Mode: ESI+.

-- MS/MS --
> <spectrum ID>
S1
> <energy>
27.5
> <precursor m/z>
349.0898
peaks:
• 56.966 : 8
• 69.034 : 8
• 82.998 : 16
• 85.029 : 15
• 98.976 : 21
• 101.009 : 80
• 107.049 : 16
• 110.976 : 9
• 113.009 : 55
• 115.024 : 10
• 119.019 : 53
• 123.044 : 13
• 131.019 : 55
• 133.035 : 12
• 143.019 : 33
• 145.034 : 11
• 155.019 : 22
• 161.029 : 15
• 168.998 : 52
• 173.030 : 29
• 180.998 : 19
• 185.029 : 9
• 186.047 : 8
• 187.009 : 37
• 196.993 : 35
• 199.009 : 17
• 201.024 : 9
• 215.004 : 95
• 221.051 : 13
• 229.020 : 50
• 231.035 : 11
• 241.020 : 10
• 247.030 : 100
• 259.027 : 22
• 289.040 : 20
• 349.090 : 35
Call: By mass alone: 123.044 C7H7O2+, 107.049 C7H7O+, 85.029 C4H5O2+, 69.034 C4H5O+.

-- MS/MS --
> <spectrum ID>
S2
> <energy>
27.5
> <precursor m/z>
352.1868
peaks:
• 55.055 : 12 = C4H7+
• 60.045 : 17 = C2H6NO+
• 69.034 : 2
• 69.071 : 7 = C5H9+
• 70.066 : 3
• 72.082 : 100 = C4H10N+
• 85.029 : 8 = C4H5O2+
• 86.097 : 5 = C5H12N+
• 87.008 : 4
• 91.055 : 2
• 97.029 : 5 = C5H5O2+
• 105.018 : 5 = C3H5O4+
• 107.050 : 20 = C7H7O+
• 109.028 : 2
• 119.049 : 3
• 120.081 : 45 = C8H10N+
• 127.039 : 5 = C6H7O3+
• 136.062 : 13
• 136.076 : 26 = C8H10NO+
• 140.107 : 5 = C8H14NO+
• 145.049 : 4
• 159.113 : 22 = C7H15N2O2+
• 166.087 : 39 = C9H12NO2+
• 172.076 : 2
• 187.108 : 28 = C8H15N2O3+
• 193.097 : 11 = C10H13N2O2+
• 207.113 : 5 = C11H15N2O2+
• 220.119 : 16 = C9H18NO5+
• 235.109 : 2
• 246.150 : 4 = C15H20NO2+
• 253.118 : 33 = C12H17N2O4+
• 352.191 : 2 = C17H26N3O5+ precursor
Call: [M+H]+ of C17H25N3O5; probably Val-Ser-Phe, CC(C)C(N)C(=O)NC(CO)C(=O)NC(Cc1ccccc1)C(=O)O or a near isomer. Likely class: Polypeptides. (p = 0.71).
Possible structures for C17H25N3O5 [M+H]+ (probability): Val-Ser-Phe, CC(C)C(N)C(=O)NC(CO)C(=O)NC(Cc1ccccc1)C(=O)O: 71%; something else: 29%

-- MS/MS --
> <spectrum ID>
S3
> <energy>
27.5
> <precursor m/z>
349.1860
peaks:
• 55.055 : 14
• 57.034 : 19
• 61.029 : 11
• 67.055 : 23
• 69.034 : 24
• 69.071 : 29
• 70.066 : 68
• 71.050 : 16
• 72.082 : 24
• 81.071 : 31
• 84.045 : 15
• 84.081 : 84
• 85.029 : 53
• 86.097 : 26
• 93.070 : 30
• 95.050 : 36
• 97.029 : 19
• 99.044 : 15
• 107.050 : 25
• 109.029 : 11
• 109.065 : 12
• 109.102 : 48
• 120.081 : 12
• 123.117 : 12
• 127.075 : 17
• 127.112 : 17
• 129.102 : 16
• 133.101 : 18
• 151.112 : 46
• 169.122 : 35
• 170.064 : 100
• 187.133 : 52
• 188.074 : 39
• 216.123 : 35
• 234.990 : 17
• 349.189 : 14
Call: Mass differences fit C6H10O5 to 187.133, C6H12O6 to 169.122. By mass alone: 127.075 C7H11O2+, 123.117 C9H15+, 120.081 C8H10N+, 109.102 C8H13+, 109.065 C7H9O+, 109.029 C6H5O2+, 107.050 C7H7O+, 99.044 C5H7O2+, 97.029 C5H5O2+, 95.050 C6H7O+, 93.070 C7H9+, 86.097 C5H12N+, 85.029 C4H5O2+, 84.081 C5H10N+, 84.045 C4H6NO+, 81.071 C6H9+, 71.050 C4H7O+.

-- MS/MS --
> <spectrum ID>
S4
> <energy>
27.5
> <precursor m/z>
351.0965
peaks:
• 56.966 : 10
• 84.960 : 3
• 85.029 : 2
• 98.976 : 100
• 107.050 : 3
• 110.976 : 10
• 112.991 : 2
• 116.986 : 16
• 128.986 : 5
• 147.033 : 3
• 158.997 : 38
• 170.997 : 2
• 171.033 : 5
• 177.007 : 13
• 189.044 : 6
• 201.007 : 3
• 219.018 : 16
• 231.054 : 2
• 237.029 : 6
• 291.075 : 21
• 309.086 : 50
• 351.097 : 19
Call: Reads as calcium adduct ion (CaC12H23O9+). (p = 0.72).

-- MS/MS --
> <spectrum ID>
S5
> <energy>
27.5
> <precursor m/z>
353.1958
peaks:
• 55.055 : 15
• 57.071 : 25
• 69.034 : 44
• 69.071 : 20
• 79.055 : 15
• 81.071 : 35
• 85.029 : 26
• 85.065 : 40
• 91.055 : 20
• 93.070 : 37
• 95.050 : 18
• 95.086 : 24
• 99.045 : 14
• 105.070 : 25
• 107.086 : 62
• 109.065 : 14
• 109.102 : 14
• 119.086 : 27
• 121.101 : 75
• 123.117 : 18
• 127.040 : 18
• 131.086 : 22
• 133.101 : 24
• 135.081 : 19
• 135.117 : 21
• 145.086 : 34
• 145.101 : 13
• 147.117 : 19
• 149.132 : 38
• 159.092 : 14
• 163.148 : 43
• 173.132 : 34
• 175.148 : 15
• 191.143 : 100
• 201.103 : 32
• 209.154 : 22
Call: Mass differences fit C6H10O5 to 191.143, C6H12O6 to 173.132. By mass alone: 173.132 C13H17+, 163.148 C12H19+, 159.092 C10H11N2+, 149.132 C11H17+, 147.117 C11H15+, 145.101 C11H13+, 145.086 C7H13O3+, 135.117 C10H15+, 135.081 C9H11O+, 133.101 C10H13+, 131.086 C10H11+, 127.040 C6H7O3+, 123.117 C9H15+, 121.101 C9H13+, 119.086 C9H11+, 109.102 C8H13+, 109.065 C7H9O+, 107.086 C8H11+, 105.070 C8H9+, 99.045 C5H7O2+, 95.086 C7H11+, 95.050 C6H7O+, 93.070 C7H9+, 91.055 C7H7+, 85.065 C5H9O+, 85.029 C4H5O2+, 81.071 C6H9+, 79.055 C6H7+.

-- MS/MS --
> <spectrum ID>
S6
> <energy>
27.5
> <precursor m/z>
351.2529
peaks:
• 55.055 : 17 = C4H7+
• 57.034 : 10 = C3H5O+
• 67.055 : 47 = C5H7+
• 69.071 : 12 = C5H9+
• 79.055 : 72 = C6H7+
• 81.071 : 55 = C6H9+
• 83.086 : 9 = C6H11+
• 91.055 : 52 = C7H7+
• 93.070 : 100 = C7H9+
• 95.086 : 41 = C7H11+
• 105.070 : 53 = C8H9+
• 107.086 : 54 = C8H11+
• 109.101 : 14 = C8H13+
• 117.070 : 15 = C9H9+
• 119.086 : 60 = C9H11+
• 121.102 : 49 = C9H13+
• 131.085 : 19 = C10H11+
• 133.101 : 47 = C10H13+
• 135.117 : 52 = C10H15+
• 143.086 : 10 = C11H11+
• 145.101 : 22 = C11H13+
• 147.117 : 49 = C11H15+
• 149.133 : 23 = C11H17+
• 159.117 : 21 = C12H15+
• 161.133 : 44 = C12H17+
• 163.148 : 8 = C12H19+
• 171.117 : 18 = C13H15+
• 173.132 : 12 = C13H17+
• 175.148 : 14 = C13H19+
• 185.133 : 16 = C14H17+
• 199.148 : 9
• 241.195 : 35 = C18H25+
• 259.206 : 100 = C18H27O+
• 277.216 : 21
• 333.242 : 9
• 351.253 : 71 = C21H35O4+ precursor
Call: Likely formula C21H34O4 ([M+H]+, ion C21H35O4+). (p = 0.93).

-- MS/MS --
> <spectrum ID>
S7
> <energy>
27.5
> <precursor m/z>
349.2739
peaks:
• 55.055 : 9 = C4H7+
• 57.034 : 4 = C3H5O+
• 57.071 : 9 = C4H9+
• 67.055 : 16 = C5H7+
• 69.071 : 14 = C5H9+
• 71.086 : 5 = C5H11+
• 79.055 : 11 = C6H7+
• 81.071 : 19 = C6H9+
• 83.086 : 8 = C6H11+
• 85.065 : 5 = C5H9O+
• 91.055 : 10 = C7H7+
• 93.071 : 13 = C7H9+
• 95.086 : 16 = C7H11+
• 97.065 : 4
• 97.101 : 4 = C7H13+
• 105.070 : 10 = C8H9+
• 107.086 : 10 = C8H11+
• 109.065 : 20 = C7H9O+
• 109.101 : 7 = C8H13+
• 117.070 : 4 = C9H9+
• 119.086 : 7 = C9H11+
• 121.101 : 7 = C9H13+
• 123.081 : 33 = C8H11O+
• 123.117 : 3
• 131.086 : 5 = C10H11+
• 133.101 : 6 = C10H13+
• 135.081 : 3
• 135.117 : 4
• 145.101 : 4
• 147.117 : 4
• 159.116 : 5 = C12H15+
• 179.143 : 100 = C12H19O+
• 185.132 : 3
• 275.201 : 6 = C18H27O2+
• 293.213 : 3
• 349.274 : 93 = C22H37O3+ precursor
Call: Tentatively 12,15-Epoxy-13,14-dimethyleicosa-10,12,14-trienoic acid, CCCCCc1oc(C=CCCCCCCCCC(=O)O)c(C)c1C or a related isomer (C22H36O3, [M+H]+). (p = 0.53).
Possible structures for C22H36O3 [M+H]+ (probability): 12,15-Epoxy-13,14-dimethyleicosa-10,12,14-trienoic acid, CCCCCc1oc(C=CCCCCCCCCC(=O)O)c(C)c1C: 53%; something else: 47%

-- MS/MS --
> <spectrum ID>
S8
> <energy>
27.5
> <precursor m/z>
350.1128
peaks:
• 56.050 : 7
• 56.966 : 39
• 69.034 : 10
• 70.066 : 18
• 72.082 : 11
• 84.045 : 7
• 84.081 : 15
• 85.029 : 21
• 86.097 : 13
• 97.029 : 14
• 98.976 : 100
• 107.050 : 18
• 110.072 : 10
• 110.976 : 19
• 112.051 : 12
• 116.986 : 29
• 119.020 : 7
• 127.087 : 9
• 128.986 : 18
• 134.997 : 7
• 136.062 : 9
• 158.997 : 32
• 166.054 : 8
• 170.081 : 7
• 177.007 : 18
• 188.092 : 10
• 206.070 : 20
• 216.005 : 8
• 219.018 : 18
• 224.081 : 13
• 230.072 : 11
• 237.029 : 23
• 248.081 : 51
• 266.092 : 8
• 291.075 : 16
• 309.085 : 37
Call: By mass alone: 136.062 C5H6N5+, 127.087 C6H11N2O+, 112.051 C4H6N3O+, 110.072 C5H8N3+, 107.050 C7H7O+, 97.029 C5H5O2+, 86.097 C5H12N+, 85.029 C4H5O2+, 84.081 C5H10N+, 84.045 C4H6NO+.

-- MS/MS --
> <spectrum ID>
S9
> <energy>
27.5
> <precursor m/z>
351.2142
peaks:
• 55.019 : 2 = C3H3O+
• 55.055 : 3 = C4H7+
• 57.034 : 1 = C3H5O+
• 67.055 : 5 = C5H7+
• 69.034 : 1 = C4H5O+
• 69.071 : 1 = C5H9+
• 71.086 : 1 = C5H11+
• 79.055 : 4 = C6H7+
• 81.034 : 1 = C5H5O+
• 81.071 : 5 = C6H9+
• 83.086 : 1 = C6H11+
• 91.055 : 4 = C7H7+
• 93.070 : 3 = C7H9+
• 95.050 : 1 = C6H7O+
• 95.086 : 3 = C7H11+
• 99.081 : 2 = C6H11O+
• 105.070 : 5 = C8H9+
• 107.050 : 3 = C7H7O+
• 107.086 : 2 = C8H11+
• 109.101 : 1 = C8H13+
• 111.081 : 1 = C7H11O+
• 119.086 : 3 = C9H11+
• 121.101 : 2 = C9H13+
• 131.086 : 1 = C10H11+
• 133.102 : 3 = C10H13+
• 135.117 : 2 = C10H15+
• 147.044 : 3 = C9H7O2+
• 147.117 : 2 = C11H15+
• 161.097 : 1 = C11H13O+
• 161.133 : 1 = C12H17+
• 189.055 : 1
• 277.216 : 3 = C18H29O2+
• 309.111 : 2
• 333.113 : 1
• 333.200 : 1
• 351.214 : 100 = C18H32NaO5+ precursor
Call: Ion formula probably C18H32NaO5+. The call may need more than this one scan. (p = 0.58).

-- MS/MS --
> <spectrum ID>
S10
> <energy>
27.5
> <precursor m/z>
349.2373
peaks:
• 55.055 : 30 = C4H7+
• 57.034 : 47 = C3H5O+
• 67.055 : 57 = C5H7+
• 69.071 : 28 = C5H9+
• 79.055 : 82 = C6H7+
• 81.071 : 65 = C6H9+
• 83.086 : 17 = C6H11+
• 91.055 : 77 = C7H7+
• 93.071 : 65 = C7H9+
• 95.086 : 53 = C7H11+
• 105.070 : 88 = C8H9+
• 107.086 : 71 = C8H11+
• 109.065 : 15 = C7H9O+
• 109.101 : 20 = C8H13+
• 117.070 : 35 = C9H9+
• 119.086 : 69 = C9H11+
• 121.101 : 27 = C9H13+
• 123.080 : 17 = C8H11O+
• 129.070 : 21 = C10H9+
• 131.086 : 51 = C10H11+
• 133.101 : 38 = C10H13+
• 143.086 : 18 = C11H11+
• 145.101 : 57 = C11H13+
• 147.117 : 40 = C11H15+
• 149.096 : 16 = C10H13O+
• 157.101 : 21 = C12H13+
• 159.117 : 55 = C12H15+
• 161.132 : 21 = C12H17+
• 173.133 : 19 = C13H17+
• 185.133 : 37 = C14H17+
• 203.143 : 15 = C14H19O+
• 219.175 : 21 = C15H23O+
• 239.180 : 25 = C18H23+
• 257.190 : 45 = C18H25O+
• 275.201 : 67 = C18H27O2+
• 349.237 : 100 = C21H33O4+ precursor
Call: Tentatively the lipid MG 18:4;O (C21H34O5, [M+H-H2O]+). (p = 0.56).

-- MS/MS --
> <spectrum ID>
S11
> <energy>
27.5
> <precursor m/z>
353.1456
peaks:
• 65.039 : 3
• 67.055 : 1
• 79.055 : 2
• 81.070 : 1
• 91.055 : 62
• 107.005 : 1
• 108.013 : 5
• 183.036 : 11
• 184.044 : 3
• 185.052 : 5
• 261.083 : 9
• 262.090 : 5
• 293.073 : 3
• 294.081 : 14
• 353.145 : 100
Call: C25H22P, seen as [M]+; assigned to Benzyltriphenylphosphonium, c1ccc(C[P+](c2ccccc2)(c2ccccc2)c2ccccc2)cc1.

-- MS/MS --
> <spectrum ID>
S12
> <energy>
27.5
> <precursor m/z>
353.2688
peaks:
• 55.055 : 13 = C4H7+
• 57.071 : 8 = C4H9+
• 67.055 : 100 = C5H7+
• 69.071 : 14 = C5H9+
• 71.086 : 7 = C5H11+
• 79.055 : 64 = C6H7+
• 81.071 : 100 = C6H9+
• 83.086 : 10 = C6H11+
• 91.055 : 30 = C7H7+
• 93.070 : 78 = C7H9+
• 95.086 : 74 = C7H11+
• 105.070 : 23 = C8H9+
• 107.086 : 56 = C8H11+
• 109.102 : 30 = C8H13+
• 117.070 : 15 = C9H9+
• 119.086 : 15 = C9H11+
• 121.102 : 37 = C9H13+
• 123.117 : 17 = C9H15+
• 131.086 : 27 = C10H11+
• 133.101 : 12 = C10H13+
• 135.117 : 28 = C10H15+
• 137.133 : 7 = C10H17+
• 145.101 : 19 = C11H13+
• 147.117 : 9 = C11H15+
• 149.133 : 27 = C11H17+
• 159.117 : 13 = C12H15+
• 161.133 : 11 = C12H17+
• 163.148 : 20 = C12H19+
• 173.133 : 19 = C13H17+
• 177.164 : 8 = C13H21+
• 187.148 : 13 = C14H19+
• 233.226 : 7 = C17H29+
• 243.211 : 38 = C18H27+
• 261.222 : 93 = C18H29O+
• 335.257 : 7
• 353.268 : 9 = C21H37O4+ precursor
Call: Tentatively the lipid MG 18:3 (C21H36O4, [M+H]+). (p = 0.57).

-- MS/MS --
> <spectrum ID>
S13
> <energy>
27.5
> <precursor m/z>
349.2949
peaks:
• 55.055 : 8 = C4H7+
• 57.034 : 4
• 57.071 : 46 = C4H9+
• 67.055 : 14 = C5H7+
• 69.071 : 11 = C5H9+
• 71.086 : 25 = C5H11+
• 73.065 : 4
• 79.055 : 11 = C6H7+
• 81.071 : 19 = C6H9+
• 83.086 : 4
• 85.102 : 22 = C6H13+
• 89.060 : 100
• 91.055 : 8 = C7H7+
• 93.070 : 11 = C7H9+
• 95.086 : 12 = C7H11+
• 97.101 : 4 = C7H13+
• 105.070 : 10 = C8H9+
• 107.049 : 3
• 107.070 : 6 = C4H11O3+
• 107.086 : 8 = C8H11+
• 109.065 : 8 = C7H9O+
• 109.102 : 6 = C8H13+
• 119.086 : 8 = C9H11+
• 121.101 : 6 = C9H13+
• 123.081 : 15 = C8H11O+
• 131.086 : 5 = C10H11+
• 133.086 : 34
• 133.101 : 6 = C10H13+
• 145.101 : 6 = C11H13+
• 147.117 : 5 = C11H15+
• 151.096 : 5 = C6H15O4+
• 177.112 : 6
• 179.143 : 18 = C12H19O+
• 195.123 : 19 = C8H19O5+
• 275.202 : 6
• 293.212 : 5
Call: Tentatively 2-[2-[2-(2-undecoxyethoxy)ethoxy]ethoxy]ethanol, CCCCCCCCCCCOCCOCCOCCOCCO or a related isomer (C19H40O5, [M+H]+). Likely class: Organooxygen compounds. (p = 0.50).
Possible structures for C19H40O5 [M+H]+ (probability): 2-[2-[2-(2-undecoxyethoxy)ethoxy]ethoxy]ethanol, CCCCCCCCCCCOCCOCCOCCOCCO: 43%; something else: 57%

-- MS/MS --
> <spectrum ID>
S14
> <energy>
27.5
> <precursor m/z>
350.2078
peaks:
• 86.097 : 100 = C5H12N+
• 120.081 : 34 = C8H10N+
• 157.134 : 30 = C8H17N2O+
• 166.087 : 28 = C9H12NO2+
• 185.129 : 24 = C9H17N2O2+
• 237.124 : 13 = C12H17N2O3+
Call: [M+H]+ of C18H27N3O4; probably Ile-Ala-Phe, CCC(C)C(N)C(=O)NC(C)C(=O)NC(Cc1ccccc1)C(=O)O or a near isomer. (p = 0.73).
Possible structures for C18H27N3O4 [M+H]+ (probability): Ile-Ala-Phe, CCC(C)C(N)C(=O)NC(C)C(=O)NC(Cc1ccccc1)C(=O)O: 73%; Leu-Ala-Phe, CC(C)CC(N)C(=O)NC(C)C(=O)NC(Cc1ccccc1)C(=O)O: 6%; something else: 21%

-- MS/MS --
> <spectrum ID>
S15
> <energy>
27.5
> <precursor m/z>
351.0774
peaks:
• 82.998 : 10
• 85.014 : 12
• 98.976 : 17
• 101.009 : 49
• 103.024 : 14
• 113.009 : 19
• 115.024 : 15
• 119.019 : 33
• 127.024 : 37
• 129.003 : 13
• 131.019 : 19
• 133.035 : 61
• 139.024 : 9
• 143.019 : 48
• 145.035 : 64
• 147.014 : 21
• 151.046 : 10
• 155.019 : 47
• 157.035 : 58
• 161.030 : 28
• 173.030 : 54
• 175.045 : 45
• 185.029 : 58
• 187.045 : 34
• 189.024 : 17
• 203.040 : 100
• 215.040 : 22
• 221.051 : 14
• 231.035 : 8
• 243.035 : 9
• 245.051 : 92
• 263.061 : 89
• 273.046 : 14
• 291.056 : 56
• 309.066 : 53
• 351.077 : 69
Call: Mass differences fit C6H10O5 to 189.024, C6H8O6 to 175.045.

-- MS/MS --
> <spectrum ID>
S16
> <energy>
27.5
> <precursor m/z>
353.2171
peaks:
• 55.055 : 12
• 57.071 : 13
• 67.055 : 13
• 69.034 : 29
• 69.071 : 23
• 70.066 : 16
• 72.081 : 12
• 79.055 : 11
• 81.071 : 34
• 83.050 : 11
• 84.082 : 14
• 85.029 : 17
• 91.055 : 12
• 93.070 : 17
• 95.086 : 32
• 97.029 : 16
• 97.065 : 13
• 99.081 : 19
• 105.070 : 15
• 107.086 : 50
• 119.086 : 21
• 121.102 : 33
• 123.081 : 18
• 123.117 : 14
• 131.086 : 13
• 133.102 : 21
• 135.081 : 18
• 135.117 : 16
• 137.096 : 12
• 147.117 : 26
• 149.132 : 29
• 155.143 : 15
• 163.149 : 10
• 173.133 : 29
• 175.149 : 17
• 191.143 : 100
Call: By mass alone: 163.149 C12H19+, 155.143 C10H19O+, 137.096 C9H13O+, 135.117 C10H15+, 135.081 C9H11O+, 133.102 C10H13+, 131.086 C10H11+, 123.117 C9H15+, 123.081 C8H11O+, 121.102 C9H13+, 119.086 C9H11+, 107.086 C8H11+, 105.070 C8H9+, 99.081 C6H11O+, 97.065 C6H9O+, 95.086 C7H11+, 93.070 C7H9+, 91.055 C7H7+, 85.029 C4H5O2+, 84.082 C5H10N+, 81.071 C6H9+, 79.055 C6H7+, 72.081 C4H10N+, 70.066 C4H8N+.

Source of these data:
Source given for the study: Bletilla striata
Mass spectrometer: Q Exactive
Study: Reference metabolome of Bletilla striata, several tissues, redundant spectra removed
